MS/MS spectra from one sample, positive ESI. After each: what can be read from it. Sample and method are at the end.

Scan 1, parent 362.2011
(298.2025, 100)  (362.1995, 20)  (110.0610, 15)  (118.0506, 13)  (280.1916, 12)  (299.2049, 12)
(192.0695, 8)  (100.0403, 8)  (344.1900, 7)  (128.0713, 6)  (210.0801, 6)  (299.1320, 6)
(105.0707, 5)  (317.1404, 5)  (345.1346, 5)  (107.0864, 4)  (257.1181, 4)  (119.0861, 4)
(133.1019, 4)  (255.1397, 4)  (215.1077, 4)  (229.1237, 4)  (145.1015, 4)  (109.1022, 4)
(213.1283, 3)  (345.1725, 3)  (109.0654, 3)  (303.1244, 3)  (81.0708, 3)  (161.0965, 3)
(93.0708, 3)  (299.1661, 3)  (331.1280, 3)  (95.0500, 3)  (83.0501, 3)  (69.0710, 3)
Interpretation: Ranked ion formulas (unconfirmed): C17H32NO5S+ (86% of fragment height). If right, neutral C17H31NO5S, [M+H]+. Assuming C17H32NO5S+: main product ions: 344.1900 C17H30NO4S+, 299.1320 C15H23O4S+, 298.2025 C16H28NO4+, 280.1916 C16H26NO3+, 210.0801 C7H16NO4S+, 192.0695 C7H14NO3S+, 128.0713 C6H10NO2+, 119.0861 C9H11+, 118.0506 C4H8NO3+, 110.0610 C6H8NO+, 107.0864 C8H11+, 105.0707 C8H9+, 100.0403 C4H6NO2+. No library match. It comes off at 359 s.

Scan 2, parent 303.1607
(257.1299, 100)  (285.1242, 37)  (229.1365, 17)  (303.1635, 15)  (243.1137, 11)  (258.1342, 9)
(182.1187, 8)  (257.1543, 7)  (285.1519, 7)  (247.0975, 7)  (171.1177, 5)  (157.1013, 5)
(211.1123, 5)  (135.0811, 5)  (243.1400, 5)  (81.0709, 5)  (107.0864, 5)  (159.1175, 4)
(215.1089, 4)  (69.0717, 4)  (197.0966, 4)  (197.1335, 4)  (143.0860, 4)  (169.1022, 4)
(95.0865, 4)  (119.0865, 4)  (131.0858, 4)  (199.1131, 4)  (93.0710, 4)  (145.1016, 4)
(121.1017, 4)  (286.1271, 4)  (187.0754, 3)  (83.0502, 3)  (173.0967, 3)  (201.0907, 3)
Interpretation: Best ion formula, uncertain: C18H23O4+. It comes off at 356 s.

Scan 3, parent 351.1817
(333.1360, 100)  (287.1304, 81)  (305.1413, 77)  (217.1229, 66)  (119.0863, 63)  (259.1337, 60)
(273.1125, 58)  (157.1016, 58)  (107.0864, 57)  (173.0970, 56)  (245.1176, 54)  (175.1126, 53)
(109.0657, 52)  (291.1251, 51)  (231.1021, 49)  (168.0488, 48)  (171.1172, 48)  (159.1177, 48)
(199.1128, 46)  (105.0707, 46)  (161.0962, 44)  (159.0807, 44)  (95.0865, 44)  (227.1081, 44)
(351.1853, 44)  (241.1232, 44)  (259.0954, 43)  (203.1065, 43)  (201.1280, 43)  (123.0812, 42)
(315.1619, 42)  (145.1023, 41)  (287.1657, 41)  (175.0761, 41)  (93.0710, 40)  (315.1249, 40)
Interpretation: C19H27O6+; most likely C19H26O6 as [M+H]+. No structure assigned. Confidence 0.84. It comes off at 363 s.
Annotated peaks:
- m/z 93.0710 C7H9+
- m/z 95.0865 C7H11+
- m/z 105.0707 C8H9+
- m/z 107.0864 C8H11+
- m/z 109.0657 C7H9O+
- m/z 119.0863 C9H11+
- m/z 145.1023 C11H13+
- m/z 157.1016 C12H13+
- m/z 159.0807 C11H11O+
- m/z 159.1177 C12H15+
- m/z 161.0962 C11H13O+
- m/z 171.1172 C13H15+
- m/z 173.0970 C12H13O+
- m/z 175.0761 C11H11O2+
- m/z 175.1126 C12H15O+
- m/z 199.1128 C14H15O+
- m/z 201.1280 C14H17O+
- m/z 217.1229 C14H17O2+
- m/z 231.1021 C14H15O3+
- m/z 241.1232 C16H17O2+
- m/z 245.1176 C15H17O3+
- m/z 259.1337 C16H19O3+ loss of C3H8O3
- m/z 273.1125 C16H17O4+ loss of C3H10O2
- m/z 287.1304 C17H19O4+ loss of C2H8O2
- m/z 287.1657 C18H23O3+ loss of CH2O2 + H2O
- m/z 291.1251 C16H19O5+ loss of C3H8O
- m/z 305.1413 C17H21O5+ loss of C2H6O
- m/z 315.1619 C19H23O4+ loss of 2 H2O
- m/z 351.1853 precursor

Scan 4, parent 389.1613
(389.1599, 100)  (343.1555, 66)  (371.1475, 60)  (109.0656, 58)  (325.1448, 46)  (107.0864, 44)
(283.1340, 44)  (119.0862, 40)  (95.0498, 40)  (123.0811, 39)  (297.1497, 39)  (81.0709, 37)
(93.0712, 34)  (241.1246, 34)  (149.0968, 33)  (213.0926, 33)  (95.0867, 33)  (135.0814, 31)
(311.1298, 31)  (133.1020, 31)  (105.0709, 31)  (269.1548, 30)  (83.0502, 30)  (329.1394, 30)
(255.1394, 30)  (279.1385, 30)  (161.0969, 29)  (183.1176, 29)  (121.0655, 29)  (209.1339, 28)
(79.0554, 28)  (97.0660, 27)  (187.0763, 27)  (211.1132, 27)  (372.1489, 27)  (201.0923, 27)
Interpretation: C21H25O7+; most likely C21H24O7 as [M+H]+. No structure assigned. Confidence 0.84. It comes off at 367 s.
Ranked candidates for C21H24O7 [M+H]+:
- 11,12-Epoxypukalide, C=C(C)C1CCC23OC2C(CC2(C)OC2c2cc(C(=O)OC)c(o2)C1)OC3=O: 0.06
- CC(C)C12OC1C1OC13C1(C)CCC4=C(COC4=O)C1CC1OC13C2(O)C=O: 0.04
- none of these: 0.90
Annotated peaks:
- m/z 79.0554 C6H7+
- m/z 81.0709 C6H9+
- m/z 83.0502 C5H7O+
- m/z 93.0712 C7H9+
- m/z 95.0498 C6H7O+
- m/z 95.0867 C7H11+
- m/z 97.0660 C6H9O+
- m/z 105.0709 C8H9+
- m/z 107.0864 C8H11+
- m/z 109.0656 C7H9O+
- m/z 119.0862 C9H11+
- m/z 121.0655 C8H9O+
- m/z 149.0968 C10H13O+
- m/z 161.0969 C11H13O+
- m/z 183.1176 C14H15+
- m/z 187.0763 C12H11O2+
- m/z 201.0923 C13H13O2+
- m/z 209.1339 C16H17+
- m/z 211.1132 C15H15O+
- m/z 213.0926 C14H13O2+
- m/z 241.1246 C16H17O2+
- m/z 255.1394 C17H19O2+
- m/z 269.1548 C18H21O2+
- m/z 279.1385 C19H19O2+
- m/z 283.1340 C18H19O3+
- m/z 297.1497 C19H21O3+ loss of C2H4O4
- m/z 311.1298 C19H19O4+ loss of C2H6O3
- m/z 325.1448 C20H21O4+ loss of CH2O2 + H2O
- m/z 329.1394 C19H21O5+ loss of C2H4O2
- m/z 343.1555 C20H23O5+ loss of CH2O2
- m/z 389.1599 precursor

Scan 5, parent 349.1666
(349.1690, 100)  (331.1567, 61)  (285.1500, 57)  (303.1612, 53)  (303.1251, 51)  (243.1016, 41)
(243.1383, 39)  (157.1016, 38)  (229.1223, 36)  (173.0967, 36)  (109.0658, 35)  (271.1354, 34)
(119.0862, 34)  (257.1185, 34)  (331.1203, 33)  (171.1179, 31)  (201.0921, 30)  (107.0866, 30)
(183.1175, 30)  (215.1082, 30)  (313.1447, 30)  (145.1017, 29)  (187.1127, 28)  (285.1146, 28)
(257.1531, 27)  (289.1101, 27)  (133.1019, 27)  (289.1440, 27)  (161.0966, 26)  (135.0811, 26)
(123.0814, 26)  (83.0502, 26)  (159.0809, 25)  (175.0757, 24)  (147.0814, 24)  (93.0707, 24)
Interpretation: C19H25O6+; most likely C19H24O6 as [M+H]+. No structure assigned. Confidence 0.86. It comes off at 360 s.
Annotated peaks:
- m/z 83.0502 C5H7O+
- m/z 93.0707 C7H9+
- m/z 107.0866 C8H11+
- m/z 109.0658 C7H9O+
- m/z 119.0862 C9H11+
- m/z 145.1017 C11H13+
- m/z 147.0814 C10H11O+
- m/z 157.1016 C12H13+
- m/z 159.0809 C11H11O+
- m/z 161.0966 C11H13O+
- m/z 171.1179 C13H15+
- m/z 173.0967 C12H13O+
- m/z 175.0757 C11H11O2+
- m/z 183.1175 C14H15+
- m/z 187.1127 C13H15O+
- m/z 201.0921 C13H13O2+
- m/z 215.1082 C14H15O2+
- m/z 229.1223 C15H17O2+
- m/z 243.1016 C15H15O3+
- m/z 243.1383 C16H19O2+
- m/z 257.1185 C16H17O3+ loss of C3H8O3
- m/z 271.1354 C17H19O3+ loss of C2H6O3
- m/z 285.1146 C17H17O4+ loss of C2H8O2
- m/z 285.1500 C18H21O3+ loss of CH2O2 + H2O
- m/z 289.1101 C16H17O5+ loss of C3H8O
- m/z 289.1440 C17H21O4+ loss of C2H4O2
- m/z 303.1251 C17H19O5+ loss of C2H6O
- m/z 303.1612 C18H23O4+ loss of CH2O2
- m/z 313.1447 C19H21O4+ loss of 2 H2O
- m/z 331.1567 C19H23O5+ loss of H2O
- m/z 349.1690 precursor

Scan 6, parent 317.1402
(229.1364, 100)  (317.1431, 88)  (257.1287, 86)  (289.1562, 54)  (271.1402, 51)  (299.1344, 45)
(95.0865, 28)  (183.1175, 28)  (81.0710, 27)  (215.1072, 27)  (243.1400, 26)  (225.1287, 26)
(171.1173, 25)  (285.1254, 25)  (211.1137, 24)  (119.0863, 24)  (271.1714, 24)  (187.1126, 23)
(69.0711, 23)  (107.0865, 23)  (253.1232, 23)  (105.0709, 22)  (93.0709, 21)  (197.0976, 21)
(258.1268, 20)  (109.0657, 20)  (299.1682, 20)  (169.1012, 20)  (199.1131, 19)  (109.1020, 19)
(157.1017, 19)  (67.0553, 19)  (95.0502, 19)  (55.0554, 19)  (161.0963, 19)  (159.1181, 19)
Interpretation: Mass differences fit CH2O2 + H2O to 253.1232, C2H2O3 to 243.1400. Fragments with one fitting formula: 171.1173 C13H15+, 159.1181 C12H15+, 157.1017 C12H13+, 119.0863 C9H11+, 109.1020 C8H13+, 109.0657 C7H9O+, 107.0865 C8H11+, 105.0709 C8H9+, 95.0865 C7H11+, 95.0502 C6H7O+, 93.0709 C7H9+, 81.0710 C6H9+, 69.0711 C5H9+, 67.0553 C5H7+, 55.0554 C4H7+. Formula: undetermined. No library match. It comes off at 369 s.

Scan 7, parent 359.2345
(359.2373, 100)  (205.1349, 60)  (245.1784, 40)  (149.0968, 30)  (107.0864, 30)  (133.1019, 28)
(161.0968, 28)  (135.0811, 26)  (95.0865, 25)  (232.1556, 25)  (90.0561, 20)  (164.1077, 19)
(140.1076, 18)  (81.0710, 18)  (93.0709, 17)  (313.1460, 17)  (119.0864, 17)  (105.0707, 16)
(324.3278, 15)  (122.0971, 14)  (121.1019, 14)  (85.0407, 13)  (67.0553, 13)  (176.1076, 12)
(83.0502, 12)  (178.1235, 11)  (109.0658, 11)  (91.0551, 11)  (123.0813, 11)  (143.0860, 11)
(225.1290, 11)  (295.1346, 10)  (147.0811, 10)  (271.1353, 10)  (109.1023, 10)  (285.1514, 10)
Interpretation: Best ion formula, uncertain: C21H31N2O3+. Confidence 0.56. It comes off at 357 s.
Annotated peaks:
- m/z 67.0553 C5H7+
- m/z 81.0710 C6H9+
- m/z 83.0502 C5H7O+
- m/z 85.0407 C3H5N2O+
- m/z 90.0561 C3H8NO2+
- m/z 91.0551 C7H7+
- m/z 93.0709 C7H9+
- m/z 95.0865 C7H11+
- m/z 105.0707 C8H9+
- m/z 107.0864 C8H11+
- m/z 109.0658 C7H9O+
- m/z 109.1023 C8H13+
- m/z 119.0864 C9H11+
- m/z 122.0971 C8H12N+
- m/z 140.1076 C8H14NO+
- m/z 143.0860 C11H11+
- m/z 147.0811 C10H11O+
- m/z 149.0968 C10H13O+
- m/z 161.0968 C11H13O+
- m/z 164.1077 C10H14NO+
- m/z 176.1076 C11H14NO+
- m/z 178.1235 C11H16NO+
- m/z 205.1349 C12H17N2O+
- m/z 225.1290 C16H17O+
- m/z 245.1784 C16H23NO+•
- m/z 271.1353 C17H19O3+ loss of C4H12N2
- m/z 285.1514 C18H21O3+ loss of C3H10N2
- m/z 359.2373 precursor

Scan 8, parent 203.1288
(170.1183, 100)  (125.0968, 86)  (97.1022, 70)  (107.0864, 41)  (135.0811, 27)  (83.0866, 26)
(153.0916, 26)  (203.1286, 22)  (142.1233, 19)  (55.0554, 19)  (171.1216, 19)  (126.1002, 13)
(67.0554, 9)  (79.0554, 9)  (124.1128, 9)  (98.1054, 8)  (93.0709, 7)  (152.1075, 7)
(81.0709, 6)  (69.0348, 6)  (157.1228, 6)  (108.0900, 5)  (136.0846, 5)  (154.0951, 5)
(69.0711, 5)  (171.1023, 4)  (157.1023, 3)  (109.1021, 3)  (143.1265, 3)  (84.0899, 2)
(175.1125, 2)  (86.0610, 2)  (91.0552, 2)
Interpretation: Ion formula C10H19O4+; adduct and structure open. Confidence 1.00. It comes off at 365 s.
Annotated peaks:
- m/z 55.0554 C4H7+
- m/z 67.0554 C5H7+
- m/z 69.0348 C4H5O+
- m/z 69.0711 C5H9+
- m/z 79.0554 C6H7+
- m/z 81.0709 C6H9+
- m/z 83.0866 C6H11+
- m/z 93.0709 C7H9+
- m/z 97.1022 C7H13+
- m/z 107.0864 C8H11+ loss of C2H8O4
- m/z 125.0968 C8H13O+ loss of C2H6O3
- m/z 153.0916 C9H13O2+ loss of CH6O2
- m/z 157.1228 C9H17O2+ loss of CH2O2
- m/z 171.1023 C9H15O3+ loss of CH4O
- m/z 203.1286 precursor

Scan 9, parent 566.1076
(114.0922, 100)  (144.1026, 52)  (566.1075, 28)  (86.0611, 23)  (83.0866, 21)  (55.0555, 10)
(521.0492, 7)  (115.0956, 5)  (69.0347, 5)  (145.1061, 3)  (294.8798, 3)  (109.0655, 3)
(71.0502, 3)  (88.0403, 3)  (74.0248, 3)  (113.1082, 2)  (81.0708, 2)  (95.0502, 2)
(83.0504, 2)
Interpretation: Fragments with one fitting formula: 114.0922 C6H12NO+, 86.0611 C4H8NO+, 83.0866 C6H11+, 55.0555 C4H7+. Ranked ion formulas (unconfirmed): C29H21NNaO10+ (87% of fragment height). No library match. It comes off at 364 s.

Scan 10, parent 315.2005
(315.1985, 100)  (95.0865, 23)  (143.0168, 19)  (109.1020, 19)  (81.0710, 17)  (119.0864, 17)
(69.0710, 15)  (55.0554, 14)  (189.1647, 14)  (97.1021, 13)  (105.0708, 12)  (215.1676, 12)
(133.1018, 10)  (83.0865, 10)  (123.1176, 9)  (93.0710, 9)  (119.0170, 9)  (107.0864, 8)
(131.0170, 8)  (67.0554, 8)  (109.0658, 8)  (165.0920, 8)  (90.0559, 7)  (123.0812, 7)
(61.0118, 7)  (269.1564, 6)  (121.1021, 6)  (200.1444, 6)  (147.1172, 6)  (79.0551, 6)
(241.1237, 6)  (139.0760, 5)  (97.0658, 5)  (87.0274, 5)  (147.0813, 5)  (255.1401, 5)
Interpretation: Fragments with one fitting formula: 123.1176 C9H15+, 109.1020 C8H13+, 109.0658 C7H9O+, 107.0864 C8H11+, 105.0708 C8H9+, 97.1021 C7H13+, 97.0658 C6H9O+, 95.0865 C7H11+, 93.0710 C7H9+, 90.0559 C3H8NO2+, 83.0865 C6H11+, 81.0710 C6H9+, 79.0551 C6H7+, 69.0710 C5H9+, 67.0554 C5H7+, 55.0554 C4H7+. Formula: undetermined. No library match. It comes off at 362 s.

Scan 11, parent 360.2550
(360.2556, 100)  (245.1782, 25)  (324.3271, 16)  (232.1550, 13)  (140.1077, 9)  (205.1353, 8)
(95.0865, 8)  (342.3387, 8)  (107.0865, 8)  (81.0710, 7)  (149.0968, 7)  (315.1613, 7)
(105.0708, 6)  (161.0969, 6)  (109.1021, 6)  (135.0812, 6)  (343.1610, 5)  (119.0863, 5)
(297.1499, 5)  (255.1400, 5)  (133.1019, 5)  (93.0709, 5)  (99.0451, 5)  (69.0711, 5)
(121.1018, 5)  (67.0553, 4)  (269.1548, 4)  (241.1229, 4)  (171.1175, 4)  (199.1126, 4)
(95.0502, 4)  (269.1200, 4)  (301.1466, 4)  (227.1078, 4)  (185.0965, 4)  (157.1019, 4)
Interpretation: Best ion formula, uncertain: C22H34NO3+. Confidence 0.88. It comes off at 357 s.
Annotated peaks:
- m/z 67.0553 C5H7+
- m/z 69.0711 C5H9+
- m/z 81.0710 C6H9+
- m/z 93.0709 C7H9+
- m/z 95.0502 C6H7O+
- m/z 95.0865 C7H11+
- m/z 99.0451 C5H7O2+
- m/z 105.0708 C8H9+
- m/z 107.0865 C8H11+
- m/z 109.1021 C8H13+
- m/z 119.0863 C9H11+
- m/z 140.1077 C8H14NO+
- m/z 149.0968 C10H13O+
- m/z 157.1019 C12H13+
- m/z 161.0969 C11H13O+
- m/z 171.1175 C13H15+
- m/z 185.0965 C13H13O+
- m/z 199.1126 C14H15O+
- m/z 245.1782 C16H23NO+•
- m/z 360.2556 precursor

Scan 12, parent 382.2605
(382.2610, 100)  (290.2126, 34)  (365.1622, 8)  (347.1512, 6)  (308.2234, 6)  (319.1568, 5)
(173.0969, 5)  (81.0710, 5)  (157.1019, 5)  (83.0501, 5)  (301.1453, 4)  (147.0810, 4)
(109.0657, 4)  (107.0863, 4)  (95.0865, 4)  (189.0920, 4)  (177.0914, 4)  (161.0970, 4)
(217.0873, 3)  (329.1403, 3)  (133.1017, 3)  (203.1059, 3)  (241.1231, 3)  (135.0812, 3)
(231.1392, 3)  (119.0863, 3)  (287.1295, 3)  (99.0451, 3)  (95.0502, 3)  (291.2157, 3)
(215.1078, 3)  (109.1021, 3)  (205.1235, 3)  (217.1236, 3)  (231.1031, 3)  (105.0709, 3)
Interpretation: C21H36NO5+; most likely C21H35NO5 as [M+H]+. No structure assigned. A better scan would help confirm this. Confidence 0.77. It comes off at 358 s.
Annotated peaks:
- m/z 81.0710 C6H9+
- m/z 83.0501 C5H7O+
- m/z 95.0502 C6H7O+
- m/z 95.0865 C7H11+
- m/z 99.0451 C5H7O2+
- m/z 105.0709 C8H9+
- m/z 107.0863 C8H11+
- m/z 109.0657 C7H9O+
- m/z 109.1021 C8H13+
- m/z 119.0863 C9H11+
- m/z 147.0810 C10H11O+
- m/z 157.1019 C12H13+
- m/z 161.0970 C11H13O+
- m/z 173.0969 C12H13O+
- m/z 177.0914 C11H13O2+
- m/z 189.0920 C12H13O2+
- m/z 205.1235 C13H17O2+
- m/z 290.2126 C18H28NO2+ loss of C3H8O3
- m/z 308.2234 C18H30NO3+ loss of C3H6O2
- m/z 382.2610 precursor

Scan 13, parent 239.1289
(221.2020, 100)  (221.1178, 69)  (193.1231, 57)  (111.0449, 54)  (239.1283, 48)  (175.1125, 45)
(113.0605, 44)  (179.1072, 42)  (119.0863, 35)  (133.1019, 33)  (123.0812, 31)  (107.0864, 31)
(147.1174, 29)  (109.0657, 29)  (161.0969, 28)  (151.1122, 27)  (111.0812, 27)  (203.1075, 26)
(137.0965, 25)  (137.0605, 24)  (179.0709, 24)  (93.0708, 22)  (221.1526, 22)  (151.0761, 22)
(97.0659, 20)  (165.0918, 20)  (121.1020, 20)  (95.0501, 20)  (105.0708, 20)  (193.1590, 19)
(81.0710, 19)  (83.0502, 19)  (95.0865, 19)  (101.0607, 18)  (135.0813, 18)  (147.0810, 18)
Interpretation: Ion formula C13H19O4+; adduct and structure open. Confidence 1.00. It comes off at 360 s.
Annotated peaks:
- m/z 81.0710 C6H9+
- m/z 83.0502 C5H7O+
- m/z 93.0708 C7H9+
- m/z 95.0501 C6H7O+
- m/z 95.0865 C7H11+
- m/z 97.0659 C6H9O+
- m/z 101.0607 C5H9O2+
- m/z 105.0708 C8H9+
- m/z 107.0864 C8H11+
- m/z 109.0657 C7H9O+
- m/z 111.0449 C6H7O2+
- m/z 111.0812 C7H11O+
- m/z 113.0605 C6H9O2+
- m/z 119.0863 C9H11+
- m/z 137.0605 C8H9O2+
- m/z 137.0965 C9H13O+
- m/z 147.0810 C10H11O+ loss of C3H8O3
- m/z 147.1174 C11H15+ loss of C2H4O4
- m/z 151.0761 C9H11O2+ loss of C4H8O2
- m/z 151.1122 C10H15O+ loss of C3H4O3
- m/z 161.0969 C11H13O+ loss of C2H6O3
- m/z 165.0918 C10H13O2+ loss of C3H6O2
- m/z 175.1125 C12H15O+ loss of CH2O2 + H2O
- m/z 179.0709 C10H11O3+ loss of C3H8O
- m/z 179.1072 C11H15O2+ loss of C2H4O2
- m/z 193.1231 C12H17O2+ loss of CH2O2
- m/z 203.1075 C13H15O2+ loss of 2 H2O
- m/z 221.1178 C13H17O3+ loss of H2O
- m/z 239.1283 precursor

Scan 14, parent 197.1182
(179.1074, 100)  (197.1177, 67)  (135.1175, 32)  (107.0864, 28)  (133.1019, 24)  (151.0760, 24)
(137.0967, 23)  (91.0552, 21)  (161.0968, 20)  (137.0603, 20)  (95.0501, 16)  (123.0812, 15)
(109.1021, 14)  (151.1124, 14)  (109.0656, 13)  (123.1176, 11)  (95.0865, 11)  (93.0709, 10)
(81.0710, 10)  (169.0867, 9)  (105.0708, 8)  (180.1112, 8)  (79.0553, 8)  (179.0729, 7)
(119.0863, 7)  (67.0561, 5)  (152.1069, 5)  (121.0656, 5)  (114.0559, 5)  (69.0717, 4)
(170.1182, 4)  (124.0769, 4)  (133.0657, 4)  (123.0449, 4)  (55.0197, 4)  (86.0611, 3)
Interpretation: [M+H]+ of C11H16O3, probably Loliolide, CC1(C)CC(O)CC2(C)OC(=O)C=C12. Likely class: Benzofurans. Confidence 0.82. It comes off at 363 s.
Ranked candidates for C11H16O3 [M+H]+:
- Loliolide, CC1(C)CC(O)CC2(C)OC(=O)C=C12: 0.82
- none of these: 0.18
Annotated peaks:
- m/z 79.0553 C6H7+
- m/z 81.0710 C6H9+
- m/z 91.0552 C7H7+
- m/z 93.0709 C7H9+
- m/z 95.0501 C6H7O+
- m/z 95.0865 C7H11+
- m/z 105.0708 C8H9+ loss of C3H8O3
- m/z 107.0864 C8H11+ loss of C3H6O3
- m/z 109.0656 C7H9O+ loss of C4H8O2
- m/z 109.1021 C8H13+ loss of C3H4O3
- m/z 119.0863 C9H11+ loss of C2H6O3
- m/z 121.0656 C8H9O+ loss of C3H8O2
- m/z 123.1176 C9H15+ loss of C2H2O3
- m/z 135.1175 C10H15+ loss of CH2O3
- m/z 137.0603 C8H9O2+ loss of C3H8O
- m/z 137.0967 C9H13O+ loss of C2H4O2
- m/z 151.0760 C9H11O2+ loss of C2H6O
- m/z 151.1124 C10H15O+ loss of CH2O2
- m/z 161.0968 C11H13O+ loss of 2 H2O
- m/z 169.0867 C9H13O3+ loss of C2H4
- m/z 179.1074 C11H15O2+ loss of H2O
- m/z 197.1177 precursor

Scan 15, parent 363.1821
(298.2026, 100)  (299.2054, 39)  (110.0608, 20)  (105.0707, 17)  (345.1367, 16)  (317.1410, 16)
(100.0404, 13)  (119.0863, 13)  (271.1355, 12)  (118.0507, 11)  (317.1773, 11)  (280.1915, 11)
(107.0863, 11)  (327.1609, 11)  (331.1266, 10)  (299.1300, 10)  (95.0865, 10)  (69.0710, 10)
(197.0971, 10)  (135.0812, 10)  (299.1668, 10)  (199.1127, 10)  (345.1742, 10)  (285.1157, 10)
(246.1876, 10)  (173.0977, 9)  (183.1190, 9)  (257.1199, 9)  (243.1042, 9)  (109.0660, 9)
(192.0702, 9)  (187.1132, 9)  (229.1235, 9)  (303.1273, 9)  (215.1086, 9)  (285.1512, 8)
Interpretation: C20H27O6+; most likely C20H26O6 as [M+H]+. No structure assigned. Much of the strong signal is not assigned to this ion. It comes off at 358 s.

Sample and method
Source given for the study: environmental samples
Study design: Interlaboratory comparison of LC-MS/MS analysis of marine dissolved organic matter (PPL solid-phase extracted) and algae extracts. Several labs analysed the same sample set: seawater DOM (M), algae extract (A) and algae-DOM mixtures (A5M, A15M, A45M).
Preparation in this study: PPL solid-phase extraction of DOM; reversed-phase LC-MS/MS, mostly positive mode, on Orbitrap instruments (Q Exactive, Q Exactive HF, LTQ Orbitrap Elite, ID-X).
Method: laboratory 12
Material: algae extract 45% in marine DOM
Extract: PPL solid-phase extraction
Data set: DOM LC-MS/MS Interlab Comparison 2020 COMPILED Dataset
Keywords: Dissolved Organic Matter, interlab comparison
